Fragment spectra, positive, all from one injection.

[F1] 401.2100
71.086 ... 6 (C5H11+)
76.022 ... 12 (C2H6NS+)
81.070 ... 16 (C6H9+)
95.086 ... 12 (C7H11+)
116.017 ... 17 (C4H6NOS+)
139.021 ... 9 (C7H7OS+)
145.061 ... 12 (C5H9N2O3+)
155.144 ... 18 (C10H19O+)
162.022 ... 32 (C5H8NO3S+)
179.049 ... 28
222.186 ... 100 (C14H24NO+)
223.171 ... 20 (C14H23O2+)
239.147 ... 6 (C14H23OS+)
240.195 ... 9 (C14H26NO2+)
262.181 ... 13 (C16H24NO2+)
280.173 ... 42 (C16H26NOS+)
308.168 ... 85 (C17H26NO2S+ (loss of C2H7NO3))
401.213 ... 11 (C19H33N2O5S+ precursor)
ID: Likely formula C19H32N2O5S ([M+H]+, ion C19H33N2O5S+). Elutes at 4.7 min.

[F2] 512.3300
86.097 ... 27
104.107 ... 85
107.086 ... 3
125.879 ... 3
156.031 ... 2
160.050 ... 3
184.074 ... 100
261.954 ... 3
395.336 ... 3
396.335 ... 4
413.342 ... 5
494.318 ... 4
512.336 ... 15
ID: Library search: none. No confident formula. Fragments with one fitting formula: 104.107 C5H14NO+, 86.097 C5H12N+. Possible markers: 104.107 (choline). Elutes at 5.1 min.

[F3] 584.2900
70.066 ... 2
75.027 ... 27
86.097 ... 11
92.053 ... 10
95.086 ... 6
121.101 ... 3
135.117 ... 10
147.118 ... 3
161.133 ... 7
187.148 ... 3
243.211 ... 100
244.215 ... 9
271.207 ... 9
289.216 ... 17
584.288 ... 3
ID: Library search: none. Formula candidates: C29H46NO9S+ 0.21. Fragments with one fitting formula: 161.133 C12H17+, 135.117 C10H15+, 95.086 C7H11+, 86.097 C5H12N+. Elutes at 4.9 min.

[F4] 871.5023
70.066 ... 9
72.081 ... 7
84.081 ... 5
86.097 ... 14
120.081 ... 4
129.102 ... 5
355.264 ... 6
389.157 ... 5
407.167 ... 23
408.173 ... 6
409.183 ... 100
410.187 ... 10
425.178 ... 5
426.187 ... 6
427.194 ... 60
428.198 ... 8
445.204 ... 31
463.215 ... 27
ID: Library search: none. No confident formula. Fragments with one fitting formula: 86.097 C5H12N+, 72.081 C4H10N+, 70.066 C4H8N+. Elutes at 4.9 min.

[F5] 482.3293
75.027 ... 100 (C3H7S+)
92.053 ... 33 (C3H10NS+)
107.086 ... 10 (C8H11+)
121.101 ... 10 (C9H13+)
126.022 ... 38 (C2H8NO3S+)
174.095 ... 18 (C8H16NOS+)
209.134 ... 15 (C16H17+)
213.165 ... 16
227.144 ... 13 (C16H19O+)
227.180 ... 16 (C17H23+)
241.196 ... 10 (C18H25+)
319.242 ... 17 (C24H31+)
337.252 ... 36 (C24H33O+)
339.269 ... 12 (C24H35O+)
428.298 ... 76 (C27H42NOS+ (loss of 3 H2O))
429.303 ... 11
446.310 ... 10 (C27H44NO2S+ (loss of 2 H2O))
464.282 ... 25
ID: Tentatively CSCCNC(=O)CCC(C)C1CCC2C3C(O)C(O)C4CC(O)CCC4(C)C3CCC12C or a related isomer (C27H47NO4S, [M+H]+). Class: Steroids and steroid derivatives. Elutes at 5.1 min.
Ranked candidates for C27H47NO4S [M+H]+: CSCCNC(=O)CCC(C)C1CCC2C3C(O)C(O)C4CC(O)CCC4(C)C3CCC12C, p=0.32; CSCCNC(=O)CCC(C)C1CCC2C3C(O)CC4CC(O)CCC4(C)C3CC(O)C12C, p=0.17; other, p=0.51

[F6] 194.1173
58.066 ... 15 (C3H8N+)
70.942 ... 5
111.969 ... 21
112.967 ... 4
129.979 ... 13
130.967 ... 1
130.977 ... 1
135.044 ... 52 (C8H7O2+ (loss of C3H9N))
136.048 ... 1
148.977 ... 4
151.063 ... 1
166.087 ... 4 (C9H12NO2+ (loss of C2H4))
170.943 ... 1
170.973 ... 1
179.094 ... 3
188.925 ... 3
194.118 ... 100 (C11H16NO2+ precursor)
ID: Likely formula C11H16NO2 ([M]+, ion C11H16NO2+). Elutes at 5.2 min.
Ranked candidates for C11H16NO2 [M]+: (4-carboxyphenyl)methyl-trimethylazanium, C[N+](C)(C)Cc1ccc(C(=O)O)cc1, p=0.50; other, p=0.50

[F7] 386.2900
55.055 ... 3
60.081 ... 20 (C3H10N+)
67.055 ... 10 (C5H7+)
81.070 ... 18 (C6H9+)
81.103 ... 2
83.086 ... 20 (C6H11+)
85.029 ... 19 (C4H5O2+)
95.086 ... 67 (C7H11+)
97.101 ... 5 (C7H13+)
105.070 ... 17 (C8H9+)
109.101 ... 51 (C8H13+)
123.117 ... 13 (C9H15+)
144.102 ... 3 (C7H14NO2+)
165.164 ... 20 (C12H21+)
183.174 ... 20 (C12H23O+)
286.966 ... 2
327.221 ... 3
386.291 ... 100 (C21H40NO5+ precursor)
ID: A weak lead: CAR 14:1;O, C21H39NO5, [M+H]+. Elutes at 5.0 min.

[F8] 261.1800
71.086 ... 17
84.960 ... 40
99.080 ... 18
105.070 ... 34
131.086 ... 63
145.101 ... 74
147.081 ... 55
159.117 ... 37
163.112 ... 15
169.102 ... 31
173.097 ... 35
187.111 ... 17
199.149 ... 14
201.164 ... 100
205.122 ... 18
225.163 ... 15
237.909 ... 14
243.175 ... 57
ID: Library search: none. No confident formula. Fragments with one fitting formula: 99.080 C6H11O+, 71.086 C5H11+. Elutes at 5.2 min.

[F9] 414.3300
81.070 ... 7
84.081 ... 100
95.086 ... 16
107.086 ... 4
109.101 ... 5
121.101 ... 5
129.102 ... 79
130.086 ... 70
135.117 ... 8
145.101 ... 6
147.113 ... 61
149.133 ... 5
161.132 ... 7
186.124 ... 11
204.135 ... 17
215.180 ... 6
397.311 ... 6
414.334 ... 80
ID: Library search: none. No confident formula. Fragments with one fitting formula: 161.132 C12H17+, 149.133 C11H17+, 147.113 C6H15N2O2+, 145.101 C11H13+, 135.117 C10H15+, 130.086 C6H12NO2+, 121.101 C9H13+, 95.086 C7H11+, 84.081 C5H10N+, 81.070 C6H9+. Possible markers: 84.081 (lysine or pipecolate immonium). Elutes at 5.2 min.

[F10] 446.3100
75.027 ... 100 (C3H7S+)
81.070 ... 5 (C6H9+)
92.053 ... 22 (C3H10NS+)
133.101 ... 5 (C10H13+)
147.118 ... 4 (C11H15+)
161.133 ... 7 (C12H17+)
174.095 ... 14 (C8H16NOS+)
185.132 ... 4
209.133 ... 7 (C16H17+)
211.149 ... 4 (C16H19+)
227.143 ... 5 (C16H19O+)
227.179 ... 14 (C17H23+)
319.241 ... 17 (C24H31+)
337.253 ... 36 (C24H33O+)
411.201 ... 15
428.297 ... 46 (C27H42NOS+ (loss of H2O))
429.209 ... 20
446.307 ... 6 (C27H44NO2S+ precursor)
ID: [M+H-2H2O]+ of C27H47NO4S; best candidate, uncertain: CSCCNC(=O)CCC(C)C1CCC2C3C(O)CC4CC(O)CCC4(C)C3CC(O)C12C. Elutes at 5.1 min.
Ranked candidates for C27H47NO4S [M+H-2H2O]+: CSCCNC(=O)CCC(C)C1CCC2C3C(O)CC4CC(O)CCC4(C)C3CC(O)C12C, p=0.65; other, p=0.35

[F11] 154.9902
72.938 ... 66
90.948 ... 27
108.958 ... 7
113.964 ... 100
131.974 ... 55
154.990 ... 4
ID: Reads as inorganic or metal-containing ion. Elutes at 4.8 min.

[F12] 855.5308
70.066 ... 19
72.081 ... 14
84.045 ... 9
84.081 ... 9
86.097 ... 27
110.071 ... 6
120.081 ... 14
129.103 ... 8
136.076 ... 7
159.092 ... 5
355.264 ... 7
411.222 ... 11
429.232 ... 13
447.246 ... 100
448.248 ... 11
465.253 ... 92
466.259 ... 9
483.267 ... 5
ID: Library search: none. No confident formula. Fragments with one fitting formula: 159.092 C10H11N2+, 136.076 C8H10NO+, 120.081 C8H10N+, 110.071 C5H8N3+, 86.097 C5H12N+, 84.081 C5H10N+, 84.045 C4H6NO+, 72.081 C4H10N+, 70.066 C4H8N+. Possible markers: 86.097 (leucine or isoleucine immonium), 70.066 (proline immonium). Elutes at 4.9 min.

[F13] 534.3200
70.066 ... 3
86.097 ... 24 (C5H12N+)
104.107 ... 100 (C5H14NO+)
110.071 ... 2
146.982 ... 8 (C2H5NaO4P+)
184.074 ... 16
475.244 ... 35 (C21H41NaO8P+ (loss of C3H9N))
476.249 ... 2
534.319 ... 3 (C24H50NNaO8P+ precursor)
ID: A weak lead: LPC 16:0;O, C24H50NO8P, [M+Na]+. Elutes at 5.1 min.

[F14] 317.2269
67.055 ... 6 (C5H7+)
85.029 ... 32
95.086 ... 8 (C7H11+)
119.086 ... 7 (C9H11+)
131.086 ... 7 (C10H11+)
145.102 ... 8 (C11H13+)
169.102 ... 8 (C13H13+)
173.134 ... 8 (C13H17+)
183.117 ... 7 (C14H15+)
187.112 ... 7
191.144 ... 7
209.133 ... 42 (C16H17+)
233.156 ... 7
235.150 ... 9
263.181 ... 11
281.192 ... 8
299.200 ... 19
317.228 ... 100 (C24H29+ precursor)
ID: Ion formula probably C24H29+. This scan alone may not settle the call. Elutes at 4.6 min.

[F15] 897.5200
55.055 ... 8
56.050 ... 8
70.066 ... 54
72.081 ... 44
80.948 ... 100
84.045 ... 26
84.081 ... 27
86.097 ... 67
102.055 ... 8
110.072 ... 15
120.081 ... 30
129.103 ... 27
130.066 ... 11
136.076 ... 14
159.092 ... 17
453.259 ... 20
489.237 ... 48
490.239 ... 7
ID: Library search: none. No confident formula. Fragments with one fitting formula: 159.092 C10H11N2+, 136.076 C8H10NO+, 130.066 C9H8N+, 120.081 C8H10N+, 110.072 C5H8N3+, 102.055 C4H8NO2+, 86.097 C5H12N+, 84.081 C5H10N+, 84.045 C4H6NO+, 72.081 C4H10N+, 70.066 C4H8N+, 56.050 C3H6N+, 55.055 C4H7+. Possible markers: 159.092 (tryptophan immonium), 120.081 (phenylalanine immonium), 86.097 (leucine or isoleucine immonium). Elutes at 5.0 min.

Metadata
Organism or sample type: Mus musculus
Mass spectrometer: Q Exactive
Sample: extract: methanol-water (1:1); material: duodenum; method: reverse phase C18, positive ESI, Q Exactive
Study: ABX 3D Mouse Plates 1-16
